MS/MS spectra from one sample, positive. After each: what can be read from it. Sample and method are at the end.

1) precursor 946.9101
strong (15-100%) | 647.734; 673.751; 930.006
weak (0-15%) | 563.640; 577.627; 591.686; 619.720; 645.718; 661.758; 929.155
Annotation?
Best ion formula, uncertain: C61H120NO5+. A better scan would help confirm this. Retention time: 73.9 min.

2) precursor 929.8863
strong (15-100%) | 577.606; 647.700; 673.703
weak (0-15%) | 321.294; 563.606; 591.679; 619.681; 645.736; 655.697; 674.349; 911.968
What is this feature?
Best ion formula, uncertain: C61H117O5+. This ion alone may not settle the call. Retention time: 74.0 min.

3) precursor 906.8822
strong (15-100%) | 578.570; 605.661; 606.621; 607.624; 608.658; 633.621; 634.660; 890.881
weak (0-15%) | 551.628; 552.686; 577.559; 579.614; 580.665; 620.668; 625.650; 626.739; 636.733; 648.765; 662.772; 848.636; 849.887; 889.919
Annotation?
Best ion formula, uncertain: C58H116NO5+. Retention time: 73.9 min.

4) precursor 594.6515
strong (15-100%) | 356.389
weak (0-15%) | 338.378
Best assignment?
Best ion formula, uncertain: C40H84NO+. A better scan would help confirm this. Confidence 0.89. Retention time: 74.0 min.
Peaks: 338.378 = C23H48N+; 356.389 = C23H50NO+

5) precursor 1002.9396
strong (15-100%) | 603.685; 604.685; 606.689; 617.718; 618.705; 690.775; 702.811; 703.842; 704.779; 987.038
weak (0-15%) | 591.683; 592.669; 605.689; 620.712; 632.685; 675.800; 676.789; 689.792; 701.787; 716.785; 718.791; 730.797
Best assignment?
The ion is C64H124NO6+. A better scan would help confirm this. Retention time: 74.0 min.

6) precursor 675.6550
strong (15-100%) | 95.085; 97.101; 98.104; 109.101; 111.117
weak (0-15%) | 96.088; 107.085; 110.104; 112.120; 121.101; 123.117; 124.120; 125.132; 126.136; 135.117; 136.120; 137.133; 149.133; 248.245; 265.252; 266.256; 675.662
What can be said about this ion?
Low-mass fragments fit 135.117 C10H15+, 125.132 C9H17+, 123.117 C9H15+, 121.101 C9H13+, 111.117 C8H15+, 109.101 C8H13+, 97.101 C7H13+, 95.085 C7H11+. No confident formula. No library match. Retention time: 74.1 min.

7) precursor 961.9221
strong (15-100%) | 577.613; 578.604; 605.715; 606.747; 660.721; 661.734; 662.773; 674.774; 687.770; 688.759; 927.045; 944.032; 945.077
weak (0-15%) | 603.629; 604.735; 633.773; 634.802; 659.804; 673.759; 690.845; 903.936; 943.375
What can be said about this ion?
Best ion formula, uncertain: C61H121N2O5+. This ion alone may not settle the call. Retention time: 74.1 min.

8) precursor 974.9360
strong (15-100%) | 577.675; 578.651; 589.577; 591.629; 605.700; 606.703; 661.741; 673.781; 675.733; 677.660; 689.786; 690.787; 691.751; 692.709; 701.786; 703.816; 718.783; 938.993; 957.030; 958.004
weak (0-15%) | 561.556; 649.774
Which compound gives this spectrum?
Best ion formula, uncertain: C63H122NO5+. The selected precursor is its M+2 isotope peak. Retention time: 74.2 min.

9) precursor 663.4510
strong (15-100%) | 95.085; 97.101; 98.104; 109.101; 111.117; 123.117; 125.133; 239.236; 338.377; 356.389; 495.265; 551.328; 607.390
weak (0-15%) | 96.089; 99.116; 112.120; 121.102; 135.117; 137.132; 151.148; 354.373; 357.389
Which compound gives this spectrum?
Best ion formula, uncertain: C42H64O4P+. Confidence 0.52. Retention time: 74.3 min.
Ranked candidates for C42H63O4P [M+H]+: Tris(2,4-di-tert-butylphenyl)phosphate, CC(C)(C)c1ccc(OP(=O)(Oc2ccc(C(C)(C)C)cc2C(C)(C)C)Oc2ccc(C(C)(C)C)cc2C(C)(C)C)c(C(C)(C)C)c1 (21%); none of these (79%)
Peaks: 95.085 = C7H11+; 97.101 = C7H13+; 99.116 = C7H15+; 109.101 = C8H13+; 111.117 = C8H15+; 121.102 = C9H13+; 123.117 = C9H15+; 125.133 = C9H17+; 135.117 = C10H15+; 137.132 = C10H17+; 151.148 = C11H19+; 239.236 = C16H31O+; 495.265 = C30H40O4P+; 551.328 = C34H48O4P+; 607.390 = C38H56O4P+ (C4H8 lost)

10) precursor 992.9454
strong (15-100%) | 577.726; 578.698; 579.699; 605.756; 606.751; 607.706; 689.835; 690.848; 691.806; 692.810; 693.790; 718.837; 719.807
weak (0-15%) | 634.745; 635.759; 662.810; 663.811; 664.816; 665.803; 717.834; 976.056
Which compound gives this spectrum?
Best ion formula, uncertain: C63H124NO6+. The selected precursor is its M+2 isotope peak. Retention time: 74.2 min.

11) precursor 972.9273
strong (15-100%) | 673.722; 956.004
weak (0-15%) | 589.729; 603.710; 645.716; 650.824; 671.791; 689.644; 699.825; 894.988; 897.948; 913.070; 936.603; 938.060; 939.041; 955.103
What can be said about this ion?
Best ion formula, uncertain: C63H122NO5+. Retention time: 74.0 min.
Peaks: 673.722 = C47H93O+

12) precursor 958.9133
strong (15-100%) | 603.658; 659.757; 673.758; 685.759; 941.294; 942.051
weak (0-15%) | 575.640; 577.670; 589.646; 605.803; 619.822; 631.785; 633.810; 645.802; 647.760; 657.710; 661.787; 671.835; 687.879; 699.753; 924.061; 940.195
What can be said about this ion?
Best ion formula, uncertain: C62H120NO5+. A better scan would help confirm this. Retention time: 73.9 min.

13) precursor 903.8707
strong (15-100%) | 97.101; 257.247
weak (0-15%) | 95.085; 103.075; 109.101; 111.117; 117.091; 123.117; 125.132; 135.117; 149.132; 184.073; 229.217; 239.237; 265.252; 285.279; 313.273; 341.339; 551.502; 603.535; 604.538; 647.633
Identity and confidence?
Best ion formula, uncertain: C59H115O5+. Retention time: 74.2 min.
Peaks: 95.085 = C7H11+; 97.101 = C7H13+; 109.101 = C8H13+; 111.117 = C8H15+; 123.117 = C9H15+; 125.132 = C9H17+; 257.247 = C16H33O2+; 285.279 = C18H37O2+; 551.502 = C35H67O4+; 647.633 = C43H83O3+

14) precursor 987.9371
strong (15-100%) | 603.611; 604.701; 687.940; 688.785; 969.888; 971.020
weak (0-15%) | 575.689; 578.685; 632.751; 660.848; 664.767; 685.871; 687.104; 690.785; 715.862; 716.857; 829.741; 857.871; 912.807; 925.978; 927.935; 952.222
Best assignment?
Best ion formula, uncertain: C63H123N2O5+. This ion alone may not settle the call. Retention time: 74.1 min.

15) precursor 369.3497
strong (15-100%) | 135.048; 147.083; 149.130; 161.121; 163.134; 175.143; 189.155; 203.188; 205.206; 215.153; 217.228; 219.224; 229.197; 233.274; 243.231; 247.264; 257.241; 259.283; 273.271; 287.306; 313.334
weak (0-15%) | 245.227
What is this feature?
The ion is C27H45+. A better scan would help confirm this. Much of the strong signal is not assigned to this ion. Retention time: 74.3 min.

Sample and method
Organism or sample type: Homo sapiens
MS platform: LTQ Orbitrap Velos
Study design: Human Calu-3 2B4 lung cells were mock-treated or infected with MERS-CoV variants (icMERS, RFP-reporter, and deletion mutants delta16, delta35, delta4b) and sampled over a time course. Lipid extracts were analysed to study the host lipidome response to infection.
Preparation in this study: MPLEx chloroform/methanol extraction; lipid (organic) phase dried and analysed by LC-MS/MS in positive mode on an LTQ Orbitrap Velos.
Time: 3 hours
Treatment: mock infection
Material: Calu-3 2B4 cells
Method: lipidomics, positive mode
Title: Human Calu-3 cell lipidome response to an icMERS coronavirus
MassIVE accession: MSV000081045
